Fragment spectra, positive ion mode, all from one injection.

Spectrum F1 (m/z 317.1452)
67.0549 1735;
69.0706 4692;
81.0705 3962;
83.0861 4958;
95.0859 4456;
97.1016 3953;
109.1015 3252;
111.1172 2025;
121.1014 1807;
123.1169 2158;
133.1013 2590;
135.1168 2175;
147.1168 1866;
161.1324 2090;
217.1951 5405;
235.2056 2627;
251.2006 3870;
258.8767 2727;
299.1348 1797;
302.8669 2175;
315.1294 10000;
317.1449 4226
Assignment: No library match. No formula scored well. Mass differences fit H2O to 299.1348. By mass alone: 147.1168 C11H15+, 135.1168 C10H15+, 111.1172 C8H15+, 109.1015 C8H13+, 97.1016 C7H13+, 95.0859 C7H11+, 83.0861 C6H11+, 81.0705 C6H9+, 69.0706 C5H9+, 67.0549 C5H7+. Observed at 1678 s.

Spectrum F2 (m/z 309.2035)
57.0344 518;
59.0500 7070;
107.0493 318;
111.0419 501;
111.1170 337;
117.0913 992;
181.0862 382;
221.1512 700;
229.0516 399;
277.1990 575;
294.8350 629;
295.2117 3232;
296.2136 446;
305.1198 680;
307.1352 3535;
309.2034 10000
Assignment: Best ion formula, uncertain: C16H30NaO4+. The call may need more than this one scan. Observed at 1678 s.
Annotated peaks: 57.0344 = C3H5O+; 59.0500 = C3H7O+; 107.0493 = C7H7O+; 111.0419 = C4H8NaO2+ (loss of C12H22O2); 111.1170 = C8H15+ (loss of C8H15NaO4); 117.0913 = C6H13O2+ (loss of C10H17NaO2); 221.1512 = C12H22NaO2+ (loss of C4H8O2); 309.2034 = C16H30NaO4+ (precursor)

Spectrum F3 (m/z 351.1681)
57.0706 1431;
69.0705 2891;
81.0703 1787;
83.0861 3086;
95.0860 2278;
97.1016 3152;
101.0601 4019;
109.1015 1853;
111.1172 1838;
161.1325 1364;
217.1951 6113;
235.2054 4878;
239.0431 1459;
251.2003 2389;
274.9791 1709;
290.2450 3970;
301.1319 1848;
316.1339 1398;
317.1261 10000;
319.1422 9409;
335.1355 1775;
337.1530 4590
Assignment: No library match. No formula scored well. Mass differences fit CH4O to 319.1422. By mass alone: 161.1325 C12H17+, 111.1172 C8H15+, 109.1015 C8H13+, 101.0601 C5H9O2+, 97.1016 C7H13+, 95.0860 C7H11+, 83.0861 C6H11+, 81.0703 C6H9+, 69.0705 C5H9+. Observed at 1678 s.

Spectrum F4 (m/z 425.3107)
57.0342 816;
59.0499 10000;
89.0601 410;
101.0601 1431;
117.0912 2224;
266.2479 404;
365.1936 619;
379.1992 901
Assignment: [M+H]+ of C21H44O8, probably PPG (7), CC(O)COC(C)COC(C)COC(C)COC(C)COC(C)COC(C)CO. Likely class: Organooxygen compounds. Observed at 1679 s.
Annotated peaks: 57.0342 = C3H5O+; 59.0499 = C3H7O+; 89.0601 = C4H9O2+ (*COC(C)CO); 101.0601 = C5H9O2+; 117.0912 = C6H13O2+
Structure candidates for C21H44O8 [M+H]+, most likely first: PPG (7), CC(O)COC(C)COC(C)COC(C)COC(C)COC(C)COC(C)CO, p=71%; something else, p=29%

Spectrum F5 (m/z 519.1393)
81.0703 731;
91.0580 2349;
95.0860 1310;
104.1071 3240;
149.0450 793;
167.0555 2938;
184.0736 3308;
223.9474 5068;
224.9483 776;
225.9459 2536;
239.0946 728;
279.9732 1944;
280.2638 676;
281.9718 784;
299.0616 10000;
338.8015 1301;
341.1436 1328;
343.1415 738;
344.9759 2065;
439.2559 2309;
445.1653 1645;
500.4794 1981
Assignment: Reads as metal adduct ion. This scan alone may not settle the call. Observed at 1679 s.

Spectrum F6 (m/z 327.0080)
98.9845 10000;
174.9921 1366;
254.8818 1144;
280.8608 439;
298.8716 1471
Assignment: Best ion formula, uncertain: C9H19Cl3O4P+. Likely class: Organic phosphoric acids and derivatives. Observed at 1679 s.
Structure candidates for C9H18Cl3O4P [M+H]+, most likely first: Tris(1-chloro-2-propyl)phosphate, CC(CCl)OP(=O)(OC(C)CCl)OC(C)CCl, p=22%; something else, p=78%

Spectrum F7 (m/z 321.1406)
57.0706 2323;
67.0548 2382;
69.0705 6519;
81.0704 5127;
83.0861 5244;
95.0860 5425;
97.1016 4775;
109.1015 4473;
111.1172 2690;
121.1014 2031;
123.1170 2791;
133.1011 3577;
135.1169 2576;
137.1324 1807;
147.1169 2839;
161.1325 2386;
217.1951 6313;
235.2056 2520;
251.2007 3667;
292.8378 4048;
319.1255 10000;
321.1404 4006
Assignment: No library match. No formula scored well. By mass alone: 137.1324 C10H17+, 135.1169 C10H15+, 133.1011 C10H13+, 123.1170 C9H15+, 121.1014 C9H13+, 111.1172 C8H15+, 109.1015 C8H13+, 97.1016 C7H13+, 95.0860 C7H11+, 83.0861 C6H11+, 81.0704 C6H9+, 69.0705 C5H9+, 67.0548 C5H7+. Observed at 1679 s.

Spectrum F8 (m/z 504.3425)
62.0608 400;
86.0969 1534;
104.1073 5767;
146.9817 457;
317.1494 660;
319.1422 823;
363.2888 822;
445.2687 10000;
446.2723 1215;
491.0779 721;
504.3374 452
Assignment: The ion is C24H52NNaO6P+. Observed at 1680 s.

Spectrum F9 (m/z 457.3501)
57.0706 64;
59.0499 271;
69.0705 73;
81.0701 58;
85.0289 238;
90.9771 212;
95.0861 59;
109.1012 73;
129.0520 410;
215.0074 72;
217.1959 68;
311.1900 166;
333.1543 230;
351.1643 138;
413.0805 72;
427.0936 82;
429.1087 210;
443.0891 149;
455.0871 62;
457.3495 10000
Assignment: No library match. No formula scored well. By mass alone: 109.1012 C8H13+, 95.0861 C7H11+, 85.0289 C4H5O2+, 81.0701 C6H9+, 69.0705 C5H9+, 59.0499 C3H7O+. Observed at 1681 s.

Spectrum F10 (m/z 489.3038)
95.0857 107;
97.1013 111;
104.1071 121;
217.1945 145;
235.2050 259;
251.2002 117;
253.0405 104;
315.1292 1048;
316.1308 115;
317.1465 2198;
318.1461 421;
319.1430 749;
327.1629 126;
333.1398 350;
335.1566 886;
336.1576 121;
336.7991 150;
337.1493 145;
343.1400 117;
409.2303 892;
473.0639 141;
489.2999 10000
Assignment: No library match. No formula scored well. By mass alone: 104.1071 C5H14NO+, 97.1013 C7H13+. Observed at 1681 s.

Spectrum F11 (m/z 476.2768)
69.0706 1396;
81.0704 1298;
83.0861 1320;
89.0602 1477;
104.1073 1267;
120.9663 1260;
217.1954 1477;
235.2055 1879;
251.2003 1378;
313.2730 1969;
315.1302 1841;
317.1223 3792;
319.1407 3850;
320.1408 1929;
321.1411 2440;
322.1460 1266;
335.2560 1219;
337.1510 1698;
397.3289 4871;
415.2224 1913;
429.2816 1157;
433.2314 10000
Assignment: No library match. No formula scored well. By mass alone: 104.1073 C5H14NO+, 89.0602 C4H9O2+, 83.0861 C6H11+, 81.0704 C6H9+, 69.0706 C5H9+. Observed at 1681 s.

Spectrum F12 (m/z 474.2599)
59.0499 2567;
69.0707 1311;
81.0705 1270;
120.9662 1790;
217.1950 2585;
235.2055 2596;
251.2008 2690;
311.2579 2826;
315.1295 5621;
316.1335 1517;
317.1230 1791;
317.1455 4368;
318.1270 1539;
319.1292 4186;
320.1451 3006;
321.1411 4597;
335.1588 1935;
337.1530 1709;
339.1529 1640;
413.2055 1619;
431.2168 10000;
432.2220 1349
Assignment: Best ion formula, uncertain: C21H42NNaO7P+. This ion alone may not settle the call. Observed at 1682 s.

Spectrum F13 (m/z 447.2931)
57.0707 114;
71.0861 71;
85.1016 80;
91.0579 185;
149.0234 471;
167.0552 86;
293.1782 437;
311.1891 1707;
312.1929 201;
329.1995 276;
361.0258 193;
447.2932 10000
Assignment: The ion is C21H44NaO8+. This ion alone may not settle the call. Observed at 1682 s.

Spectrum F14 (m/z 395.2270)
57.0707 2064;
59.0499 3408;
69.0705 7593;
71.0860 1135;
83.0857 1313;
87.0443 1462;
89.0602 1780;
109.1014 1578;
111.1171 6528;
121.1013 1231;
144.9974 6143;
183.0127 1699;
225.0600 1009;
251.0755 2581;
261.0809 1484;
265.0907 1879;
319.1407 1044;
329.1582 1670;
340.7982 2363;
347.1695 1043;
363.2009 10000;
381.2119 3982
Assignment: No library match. No formula scored well. Mass differences fit CH4O to 363.2009. By mass alone: 121.1013 C9H13+, 111.1171 C8H15+, 109.1014 C8H13+, 89.0602 C4H9O2+, 87.0443 C4H7O2+, 83.0857 C6H11+, 71.0860 C5H11+, 69.0705 C5H9+. Observed at 1683 s.

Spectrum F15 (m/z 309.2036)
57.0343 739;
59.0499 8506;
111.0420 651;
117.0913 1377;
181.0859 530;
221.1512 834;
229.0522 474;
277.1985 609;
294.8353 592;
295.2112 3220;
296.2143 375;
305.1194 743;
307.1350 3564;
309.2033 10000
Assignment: Best ion formula, uncertain: C16H30NaO4+. The call may need more than this one scan. Observed at 1684 s.
Annotated peaks: 57.0343 = C3H5O+; 59.0499 = C3H7O+; 111.0420 = C4H8NaO2+ (loss of C12H22O2); 117.0913 = C6H13O2+ (loss of C10H17NaO2); 221.1512 = C12H22NaO2+ (loss of C4H8O2); 309.2033 = C16H30NaO4+ (precursor)

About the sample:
Species: Bathymodiolus puteoserpentis
Acquired on: Q Exactive
Preparation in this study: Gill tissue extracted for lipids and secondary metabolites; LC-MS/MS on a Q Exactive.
Material: gill tissue
Dataset: Bathymodiolus comp
